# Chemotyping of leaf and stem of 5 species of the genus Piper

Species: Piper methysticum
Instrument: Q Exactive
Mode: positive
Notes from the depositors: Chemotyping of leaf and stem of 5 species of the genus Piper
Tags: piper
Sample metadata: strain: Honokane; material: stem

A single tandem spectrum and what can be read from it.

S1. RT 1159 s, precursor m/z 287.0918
167.0341,100 [C8H7O4+ loss of C8H8O]
287.0917,74 [precursor]
147.0443,10 [C9H7O2+ loss of C7H8O3]
60.0564,10
245.0808,1
-> [M+H]+ of C16H14O5; a weak lead is Sakuranetin, COc1cc(O)c2c(c1)OC(c1ccc(O)cc1)CC2=O or something close to it. Class: Flavonoids. (p = 0.52).
Ranked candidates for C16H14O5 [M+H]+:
- Sakuranetin, COc1cc(O)c2c(c1)OC(c1ccc(O)cc1)CC2=O 0.34
- Helichrysetin, COc1cc(O)cc(O)c1C(=O)C=Cc1ccc(O)cc1 0.09
- COc1cc(O)cc2c1C(=O)CC(c1ccc(O)cc1)O2 0.07
- not listed 0.50
